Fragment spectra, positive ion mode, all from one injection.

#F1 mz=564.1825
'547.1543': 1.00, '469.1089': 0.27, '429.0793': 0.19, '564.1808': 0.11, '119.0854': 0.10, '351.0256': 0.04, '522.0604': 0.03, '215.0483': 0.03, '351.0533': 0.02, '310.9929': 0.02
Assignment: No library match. Tentative formulas, best first: C25H30N3O12+ (score 0.20, explains 88%); C26H34N3O7S2+ (score 0.14, explains 94%). Fragments with one fitting formula: 119.0854 C9H11+. Elutes at 2.4 min.

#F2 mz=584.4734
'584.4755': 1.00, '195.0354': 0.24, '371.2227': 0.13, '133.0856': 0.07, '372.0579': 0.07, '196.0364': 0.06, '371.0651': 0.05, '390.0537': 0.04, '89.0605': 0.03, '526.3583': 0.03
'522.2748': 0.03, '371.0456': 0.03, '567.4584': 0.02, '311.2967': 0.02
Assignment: Composition C30H66NO9+; not identified further. A better scan would help confirm this. Elutes at 2.4 min.

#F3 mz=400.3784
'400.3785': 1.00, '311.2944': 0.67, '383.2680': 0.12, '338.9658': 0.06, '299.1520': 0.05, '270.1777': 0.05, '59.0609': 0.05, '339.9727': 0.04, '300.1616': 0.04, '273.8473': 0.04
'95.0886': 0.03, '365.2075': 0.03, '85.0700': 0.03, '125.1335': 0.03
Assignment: Best ion formula, uncertain: C24H50NO3+. A better scan would help confirm this. Elutes at 2.5 min.
Peak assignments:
  125.1335: C9H17+
  311.2944: C20H39O2+ (C4H11NO lost)
  400.3785: precursor

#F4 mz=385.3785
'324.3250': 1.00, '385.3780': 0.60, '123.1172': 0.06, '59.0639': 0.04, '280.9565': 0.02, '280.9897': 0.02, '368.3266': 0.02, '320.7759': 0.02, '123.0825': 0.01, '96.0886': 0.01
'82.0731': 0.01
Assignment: Best ion formula, uncertain: C23H49N2O2+. Elutes at 2.7 min.
Peak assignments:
  123.1172: C9H15+
  324.3250: C21H42NO+ (C2H7NO lost)
  385.3780: precursor

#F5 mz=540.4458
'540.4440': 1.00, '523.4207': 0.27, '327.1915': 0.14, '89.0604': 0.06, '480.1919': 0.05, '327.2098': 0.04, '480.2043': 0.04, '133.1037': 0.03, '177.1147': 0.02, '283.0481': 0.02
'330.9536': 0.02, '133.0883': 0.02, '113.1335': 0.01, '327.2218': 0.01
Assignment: C28H62NO8+; most likely C28H58O8 as [M+NH4]+. No structure assigned. A better scan would help confirm this. Elutes at 2.6 min.
Peak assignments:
  523.4207: C28H59O8+ (NH3 lost)
  540.4440: precursor
Chance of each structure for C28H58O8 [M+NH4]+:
  CCCCCCCCCCCCCCOCCOCCOCCOCCOCCOCCOCCO: 19%
  CCCCCCCCCCCCC(C)OCCOCCOCCOCCOCCOCCOCCO (in silico): 4%
  other: 77%

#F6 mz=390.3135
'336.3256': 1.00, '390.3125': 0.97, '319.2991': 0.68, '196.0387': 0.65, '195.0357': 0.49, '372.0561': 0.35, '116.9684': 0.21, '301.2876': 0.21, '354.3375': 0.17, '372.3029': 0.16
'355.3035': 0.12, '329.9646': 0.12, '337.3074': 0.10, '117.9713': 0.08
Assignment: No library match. No confident formula. Losses from the precursor: H2O to 372.3029, HCl to 354.3375. Elutes at 2.5 min.

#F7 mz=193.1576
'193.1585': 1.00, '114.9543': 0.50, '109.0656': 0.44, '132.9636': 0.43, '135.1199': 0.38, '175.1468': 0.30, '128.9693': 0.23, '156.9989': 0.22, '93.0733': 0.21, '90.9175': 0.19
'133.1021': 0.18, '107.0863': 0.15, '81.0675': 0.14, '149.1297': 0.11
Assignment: Best ion formula, uncertain: C13H21O+. Elutes at 2.7 min.

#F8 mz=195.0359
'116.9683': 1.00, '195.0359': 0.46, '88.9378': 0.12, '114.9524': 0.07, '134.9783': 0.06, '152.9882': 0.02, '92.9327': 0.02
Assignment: Reads as inorganic or metal-containing ion. Elutes at 2.4 min.

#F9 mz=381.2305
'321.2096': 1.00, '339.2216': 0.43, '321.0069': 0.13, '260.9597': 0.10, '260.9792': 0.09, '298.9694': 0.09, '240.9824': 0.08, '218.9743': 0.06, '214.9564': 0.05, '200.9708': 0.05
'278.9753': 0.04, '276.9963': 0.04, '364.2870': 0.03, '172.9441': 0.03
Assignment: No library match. No confident formula. Losses from the precursor: C2H2O to 339.2216, C2H4O2 to 321.2096. Elutes at 2.5 min.

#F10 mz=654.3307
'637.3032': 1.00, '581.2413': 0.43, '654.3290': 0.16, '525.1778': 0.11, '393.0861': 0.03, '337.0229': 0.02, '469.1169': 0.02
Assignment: Best ion formula, uncertain: C33H54NO8P2+. Elutes at 2.6 min.
Peak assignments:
  525.1778: C25H35O8P2+
  581.2413: C29H43O8P2+ (C4H11N lost)
  637.3032: C33H51O8P2+ (NH3 lost)
  654.3290: precursor
Chance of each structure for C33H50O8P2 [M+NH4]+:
  CC(C)(C)c1ccc(OP2(=O)OCC3(CO2)COP(=O)(Oc2ccc(C(C)(C)C)cc2C(C)(C)C)OC3)c(C(C)(C)C)c1: 38%
  other: 62%

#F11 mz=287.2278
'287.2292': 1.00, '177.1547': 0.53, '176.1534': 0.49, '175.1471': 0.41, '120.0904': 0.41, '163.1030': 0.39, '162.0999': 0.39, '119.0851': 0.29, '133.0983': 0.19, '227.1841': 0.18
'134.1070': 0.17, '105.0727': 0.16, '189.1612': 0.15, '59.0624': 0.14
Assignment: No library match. No confident formula. Elutes at 2.7 min.

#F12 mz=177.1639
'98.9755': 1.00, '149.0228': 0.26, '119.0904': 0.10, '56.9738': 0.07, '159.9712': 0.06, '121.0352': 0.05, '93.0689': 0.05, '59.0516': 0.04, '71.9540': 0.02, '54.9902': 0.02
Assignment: Best ion formula, uncertain: C13H21+. May be an in-source fragment. Much of the strong signal is not assigned to this ion. Elutes at 2.7 min.

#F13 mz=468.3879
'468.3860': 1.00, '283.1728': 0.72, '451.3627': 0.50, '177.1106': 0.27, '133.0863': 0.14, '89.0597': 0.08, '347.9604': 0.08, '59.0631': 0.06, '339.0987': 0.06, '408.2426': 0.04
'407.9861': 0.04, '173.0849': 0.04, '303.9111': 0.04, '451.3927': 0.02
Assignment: Composition C24H54NO7+; not identified further. A better scan would help confirm this. Elutes at 2.6 min.

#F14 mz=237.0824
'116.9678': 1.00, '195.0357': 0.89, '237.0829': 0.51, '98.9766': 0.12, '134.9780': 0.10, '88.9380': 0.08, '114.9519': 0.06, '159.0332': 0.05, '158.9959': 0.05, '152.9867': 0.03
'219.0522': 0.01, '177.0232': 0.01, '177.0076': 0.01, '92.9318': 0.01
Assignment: Likely calcium adduct ion: CaC8H21O3S+. Elutes at 2.5 min.

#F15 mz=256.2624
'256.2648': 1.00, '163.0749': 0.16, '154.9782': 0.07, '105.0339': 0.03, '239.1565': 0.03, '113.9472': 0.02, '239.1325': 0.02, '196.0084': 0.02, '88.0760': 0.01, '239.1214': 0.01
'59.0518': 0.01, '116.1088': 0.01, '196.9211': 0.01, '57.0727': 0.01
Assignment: Best ion formula, uncertain: C16H34NO+. This spectrum alone may not be enough to confirm it. Elutes at 2.5 min.

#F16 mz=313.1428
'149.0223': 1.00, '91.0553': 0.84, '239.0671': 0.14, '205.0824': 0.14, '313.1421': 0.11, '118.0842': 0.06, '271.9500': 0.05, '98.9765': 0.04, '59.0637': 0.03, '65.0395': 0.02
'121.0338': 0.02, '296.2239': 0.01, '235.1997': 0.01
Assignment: [M+H]+ of C19H20O4; probably Benzyl butyl phthalate, CCCCOC(=O)c1ccccc1C(=O)OCc1ccccc1 or a near isomer. Class: Benzene and substituted derivatives. Elutes at 2.8 min.
Peak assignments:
  91.0553: C7H7+
  149.0223: C8H5O3+
  313.1421: precursor
Chance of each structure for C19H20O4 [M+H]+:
  Benzyl butyl phthalate, CCCCOC(=O)c1ccccc1C(=O)OCc1ccccc1: 45%
  other: 55%

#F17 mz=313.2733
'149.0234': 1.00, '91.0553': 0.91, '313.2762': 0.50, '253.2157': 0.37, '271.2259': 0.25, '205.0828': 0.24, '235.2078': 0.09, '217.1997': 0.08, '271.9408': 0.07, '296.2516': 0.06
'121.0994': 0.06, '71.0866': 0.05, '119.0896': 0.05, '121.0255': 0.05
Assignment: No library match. No confident formula. Losses from the precursor: C3H6 to 271.2259. Fragments with one fitting formula: 91.0553 C7H7+. Elutes at 2.6 min.

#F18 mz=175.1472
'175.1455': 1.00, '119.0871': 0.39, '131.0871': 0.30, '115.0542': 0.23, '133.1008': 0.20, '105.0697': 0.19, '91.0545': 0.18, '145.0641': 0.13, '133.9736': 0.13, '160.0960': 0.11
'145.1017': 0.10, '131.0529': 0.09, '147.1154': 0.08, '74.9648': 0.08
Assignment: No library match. No confident formula. Losses from the precursor: C2H4 to 147.1154, C3H6 to 133.1008. Fragments with one fitting formula: 145.1017 C11H13+, 133.1008 C10H13+, 105.0697 C8H9+, 91.0545 C7H7+. Elutes at 2.7 min.

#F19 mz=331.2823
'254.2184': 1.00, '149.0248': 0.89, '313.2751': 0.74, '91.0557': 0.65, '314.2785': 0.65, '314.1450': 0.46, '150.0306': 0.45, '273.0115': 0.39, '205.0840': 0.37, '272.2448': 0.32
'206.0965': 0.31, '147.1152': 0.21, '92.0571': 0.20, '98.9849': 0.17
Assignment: Best ion formula, uncertain: C19H39O4+. A better scan would help confirm this. Elutes at 2.7 min.

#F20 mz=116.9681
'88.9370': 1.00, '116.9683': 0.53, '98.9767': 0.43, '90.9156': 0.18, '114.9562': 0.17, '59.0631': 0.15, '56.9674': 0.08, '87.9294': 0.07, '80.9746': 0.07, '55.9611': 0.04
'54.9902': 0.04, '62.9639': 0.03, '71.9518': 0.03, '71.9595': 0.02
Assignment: Reads as inorganic or metal-containing ion. Elutes at 2.5 min.

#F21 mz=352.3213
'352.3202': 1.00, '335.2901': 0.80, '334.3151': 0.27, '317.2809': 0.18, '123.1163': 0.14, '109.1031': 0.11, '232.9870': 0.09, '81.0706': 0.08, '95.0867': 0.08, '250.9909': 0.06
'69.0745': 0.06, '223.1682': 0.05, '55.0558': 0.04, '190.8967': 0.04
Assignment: Best ion formula, uncertain: C22H42NO2+. Elutes at 2.4 min.

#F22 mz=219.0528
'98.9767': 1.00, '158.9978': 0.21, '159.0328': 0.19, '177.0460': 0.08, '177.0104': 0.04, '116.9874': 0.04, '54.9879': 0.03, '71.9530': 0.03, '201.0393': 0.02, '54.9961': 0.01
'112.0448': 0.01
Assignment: Reads as metal adduct ion. Elutes at 2.5 min.

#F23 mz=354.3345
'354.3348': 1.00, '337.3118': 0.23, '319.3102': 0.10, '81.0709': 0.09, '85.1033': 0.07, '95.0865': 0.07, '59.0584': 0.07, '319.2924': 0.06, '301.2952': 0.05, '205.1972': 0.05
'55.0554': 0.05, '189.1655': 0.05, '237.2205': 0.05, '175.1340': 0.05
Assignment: Best ion formula, uncertain: C22H44NO2+. Elutes at 2.5 min.

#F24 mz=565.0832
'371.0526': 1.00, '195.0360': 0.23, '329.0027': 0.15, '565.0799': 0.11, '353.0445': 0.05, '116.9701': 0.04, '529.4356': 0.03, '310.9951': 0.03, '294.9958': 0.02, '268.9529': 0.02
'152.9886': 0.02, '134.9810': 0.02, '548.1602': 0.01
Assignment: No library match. Tentative formulas, best first: C19H28NaO14P2+ (score 0.13, explains 91%). Elutes at 2.5 min.

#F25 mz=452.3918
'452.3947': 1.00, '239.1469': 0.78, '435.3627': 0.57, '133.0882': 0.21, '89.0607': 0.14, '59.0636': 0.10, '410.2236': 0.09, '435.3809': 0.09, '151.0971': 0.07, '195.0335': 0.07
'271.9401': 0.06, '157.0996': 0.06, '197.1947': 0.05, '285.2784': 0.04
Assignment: Composition C24H54NO6+; not identified further. A better scan would help confirm this. Elutes at 2.8 min.

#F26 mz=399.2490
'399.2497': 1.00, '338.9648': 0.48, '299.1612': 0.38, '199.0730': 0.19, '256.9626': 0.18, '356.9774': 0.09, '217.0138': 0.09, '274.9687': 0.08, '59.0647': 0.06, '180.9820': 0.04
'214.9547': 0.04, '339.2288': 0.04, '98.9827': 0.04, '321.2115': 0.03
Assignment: Composition C18H40O7P+; not identified further. Elutes at 2.5 min.

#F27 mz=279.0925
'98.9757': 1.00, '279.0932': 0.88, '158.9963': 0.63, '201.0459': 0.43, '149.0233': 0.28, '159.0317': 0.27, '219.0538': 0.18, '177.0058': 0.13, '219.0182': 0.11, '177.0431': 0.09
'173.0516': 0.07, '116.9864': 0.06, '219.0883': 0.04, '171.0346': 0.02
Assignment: Composition C18H16OP+; not identified further. Much of the strong signal is not assigned to this ion. Elutes at 2.6 min.

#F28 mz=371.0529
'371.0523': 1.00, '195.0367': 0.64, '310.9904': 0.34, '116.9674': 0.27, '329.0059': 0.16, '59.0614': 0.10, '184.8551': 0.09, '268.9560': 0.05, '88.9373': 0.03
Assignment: Reads as metal adduct ion. Elutes at 2.4 min.

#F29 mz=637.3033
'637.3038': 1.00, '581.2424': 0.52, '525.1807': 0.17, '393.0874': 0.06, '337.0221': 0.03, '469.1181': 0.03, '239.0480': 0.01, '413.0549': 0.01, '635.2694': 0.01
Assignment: Best ion formula, uncertain: C33H51O8P2+. This ion alone may not settle the call. Elutes at 2.7 min.
Peak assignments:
  393.0874: C15H23O8P2+
  469.1181: C21H27O8P2+
  525.1807: C25H35O8P2+
  581.2424: C29H43O8P2+ (C4H8 lost)
  637.3038: precursor

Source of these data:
Organism: Mus musculus
Health: control
Genotype: db/m control
Material: Retina
Method: positive ion mode
Title: Metabolomics Workbench ST000667 - GNPS - Diabetic Microvascular Plasma/Tissue Comparison
